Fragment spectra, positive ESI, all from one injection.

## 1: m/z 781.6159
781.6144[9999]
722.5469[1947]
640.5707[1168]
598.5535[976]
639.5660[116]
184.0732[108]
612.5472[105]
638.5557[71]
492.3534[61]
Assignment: Ion C43H87N2NaO6P+, likely [M+Na]+ of C43H87N2O6P; structure open. Elutes at 7.2 min.

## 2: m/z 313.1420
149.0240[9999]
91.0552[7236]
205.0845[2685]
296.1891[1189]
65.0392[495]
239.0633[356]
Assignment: Fragment formulas: 149.0240 C8H5O3+, 91.0552 C7H7+, 65.0392 C5H5+. Likely Benzyl butyl phthalate, CCCCOC(=O)c1ccccc1C(=O)OCc1ccccc1 or a close isomer (C19H20O4, [M+H]+). Class: Benzene and substituted derivatives. Elutes at 7.5 min.
Possible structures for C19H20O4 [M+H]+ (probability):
Benzyl butyl phthalate, CCCCOC(=O)c1ccccc1C(=O)OCc1ccccc1 (45%)
other (55%)

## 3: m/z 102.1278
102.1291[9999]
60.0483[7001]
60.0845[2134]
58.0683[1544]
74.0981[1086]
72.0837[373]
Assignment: Best ion formula, uncertain: C6H16N+. Some main peaks are unassigned, so the spectrum may be mixed. Elutes at 7.8 min.

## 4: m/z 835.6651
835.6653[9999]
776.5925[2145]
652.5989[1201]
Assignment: Lipid SM 42:2;O2 (C47H93N2O6P, [M+Na]+); chains and positions are not fixed. Elutes at 7.7 min.

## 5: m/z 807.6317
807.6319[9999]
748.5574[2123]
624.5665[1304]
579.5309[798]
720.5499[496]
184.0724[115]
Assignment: Ion formula C45H89N2NaO6P+; adduct and structure open. A better scan would help confirm this. Elutes at 7.2 min.

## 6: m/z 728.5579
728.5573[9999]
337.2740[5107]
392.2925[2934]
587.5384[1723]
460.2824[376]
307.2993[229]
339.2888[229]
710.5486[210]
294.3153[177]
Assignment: A weak lead: PE O-36:3, C41H78NO7P, [M+H]+. Elutes at 7.3 min.

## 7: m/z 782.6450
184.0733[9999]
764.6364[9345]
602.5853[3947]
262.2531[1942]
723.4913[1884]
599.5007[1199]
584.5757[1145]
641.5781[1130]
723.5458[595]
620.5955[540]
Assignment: Mass differences fit H2O to 764.6364, C6H12O6 to 602.5853. Elutes at 7.5 min.

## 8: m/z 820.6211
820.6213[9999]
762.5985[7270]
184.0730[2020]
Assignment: Probably PC O-40:6, C48H86NO7P, as [M+H]+. Elutes at 7.2 min.

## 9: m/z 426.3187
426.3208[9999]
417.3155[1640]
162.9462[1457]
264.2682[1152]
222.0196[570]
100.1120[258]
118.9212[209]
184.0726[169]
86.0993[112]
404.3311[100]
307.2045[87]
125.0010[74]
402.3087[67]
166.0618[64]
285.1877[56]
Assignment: Mass differences fit C6H10O5 to 264.2682. Low-mass fragments fit 100.1120 C6H14N+. Elutes at 7.7 min.

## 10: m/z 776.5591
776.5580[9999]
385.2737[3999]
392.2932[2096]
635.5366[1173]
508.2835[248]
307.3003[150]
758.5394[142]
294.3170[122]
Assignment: A weak lead: PE O-40:7, C45H78NO7P, [M+H]+. Elutes at 7.1 min.

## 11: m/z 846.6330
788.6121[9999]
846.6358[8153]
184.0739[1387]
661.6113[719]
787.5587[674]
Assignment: Ion C50H89NO7P+, likely [M+H]+ of C50H88NO7P; structure open. Elutes at 7.5 min.

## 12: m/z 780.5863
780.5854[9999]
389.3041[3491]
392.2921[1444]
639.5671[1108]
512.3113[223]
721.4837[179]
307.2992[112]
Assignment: Fragments: 512.3113 C27H47NO6P+, 392.2921 C20H43NO4P+, 389.3041 C25H41O3+. A weak lead: PE O-40:5, C45H82NO7P, [M+H]+. Elutes at 7.7 min.

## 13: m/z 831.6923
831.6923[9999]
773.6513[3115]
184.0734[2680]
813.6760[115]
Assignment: Ion C47H96N2O7P+, likely [M+H]+ of C47H95N2O7P; structure open. A better scan would help confirm this. Elutes at 7.4 min.

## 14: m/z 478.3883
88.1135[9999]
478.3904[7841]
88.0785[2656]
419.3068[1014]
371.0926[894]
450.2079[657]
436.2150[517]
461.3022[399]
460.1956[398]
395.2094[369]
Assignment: Ion formula C29H52NO4+; adduct and structure open. A better scan would help confirm this. Elutes at 7.5 min.

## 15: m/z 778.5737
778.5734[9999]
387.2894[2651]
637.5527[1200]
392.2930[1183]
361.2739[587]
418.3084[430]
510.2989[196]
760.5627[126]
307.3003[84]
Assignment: Fragments: 760.5627 C45H79NO6P+, 510.2989 C27H45NO6P+, 387.2894 C25H39O3+, 361.2739 C23H37O3+. A weak lead: PE O-40:6, C45H80NO7P, [M+H]+. Elutes at 7.3 min.

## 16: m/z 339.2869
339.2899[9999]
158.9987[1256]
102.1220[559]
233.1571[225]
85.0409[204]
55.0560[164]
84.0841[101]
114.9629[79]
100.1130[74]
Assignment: Ion formula C21H39O3+; adduct and structure open. May be an in-source fragment. Elutes at 7.6 min.

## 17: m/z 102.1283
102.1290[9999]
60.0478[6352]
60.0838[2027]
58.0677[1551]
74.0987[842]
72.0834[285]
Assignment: Best ion formula, uncertain: C6H16N+. Elutes at 7.5 min.

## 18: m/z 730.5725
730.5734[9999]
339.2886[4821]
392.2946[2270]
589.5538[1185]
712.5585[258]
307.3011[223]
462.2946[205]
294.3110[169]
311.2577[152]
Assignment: Fragment formulas: 589.5538 C39H73O3+, 339.2886 C21H39O3+, 307.3011 C21H39O+. A weak lead: PE O-36:2, C41H80NO7P, [M+H]+. Elutes at 7.7 min.

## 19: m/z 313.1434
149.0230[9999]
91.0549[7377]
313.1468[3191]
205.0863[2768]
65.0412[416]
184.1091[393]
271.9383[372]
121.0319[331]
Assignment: Likely Benzyl butyl phthalate, CCCCOC(=O)c1ccccc1C(=O)OCc1ccccc1 or a close isomer (C19H20O4, [M+H]+). Class: Benzene and substituted derivatives. Elutes at 7.9 min.
Possible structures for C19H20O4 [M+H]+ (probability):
Benzyl butyl phthalate, CCCCOC(=O)c1ccccc1C(=O)OCc1ccccc1 (45%)
other (55%)

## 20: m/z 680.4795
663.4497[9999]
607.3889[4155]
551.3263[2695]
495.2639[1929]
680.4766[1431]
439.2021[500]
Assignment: Ion formula C42H67NO4P+; adduct and structure open. Elutes at 7.6 min.

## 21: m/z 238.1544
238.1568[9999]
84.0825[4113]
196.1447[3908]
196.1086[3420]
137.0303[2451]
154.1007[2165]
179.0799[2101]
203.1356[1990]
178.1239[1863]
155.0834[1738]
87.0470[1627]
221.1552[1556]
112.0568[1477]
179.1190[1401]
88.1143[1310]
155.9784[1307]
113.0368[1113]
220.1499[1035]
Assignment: Best ion formula, uncertain: C12H20N3O2+. A better scan would help confirm this. Elutes at 7.5 min.

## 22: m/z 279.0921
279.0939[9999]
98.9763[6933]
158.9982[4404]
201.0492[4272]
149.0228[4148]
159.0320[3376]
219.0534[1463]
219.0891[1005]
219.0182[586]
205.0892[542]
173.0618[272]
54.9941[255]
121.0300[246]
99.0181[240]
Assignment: Reads as metal adduct ion. Elutes at 7.6 min.

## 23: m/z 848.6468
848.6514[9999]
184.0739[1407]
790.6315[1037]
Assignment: Best ion formula, uncertain: C50H91NO7P+. A better scan would help confirm this. Elutes at 7.7 min.

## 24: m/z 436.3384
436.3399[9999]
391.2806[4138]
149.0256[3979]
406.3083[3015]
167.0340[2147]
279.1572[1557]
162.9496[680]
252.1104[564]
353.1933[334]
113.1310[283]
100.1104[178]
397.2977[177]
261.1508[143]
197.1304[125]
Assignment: Best ion formula, uncertain: C26H46NO4+. A better scan would help confirm this. Elutes at 7.5 min.

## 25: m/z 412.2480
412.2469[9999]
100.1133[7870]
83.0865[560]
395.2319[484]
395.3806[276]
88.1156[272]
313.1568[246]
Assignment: Tentative formulas, best first: C25H34NO4+ (score 0.67, explains 57%). The first would be C25H33NO4 as [M+H]+. Assuming C25H34NO4+: assigned ions: 100.1133 C6H14N+, 83.0865 C6H11+. Elutes at 7.9 min.

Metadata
Source: Homo sapiens
Material: plasma
Method: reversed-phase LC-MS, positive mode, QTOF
Treatment: peak exercise
Clinical group: healthy control
Study: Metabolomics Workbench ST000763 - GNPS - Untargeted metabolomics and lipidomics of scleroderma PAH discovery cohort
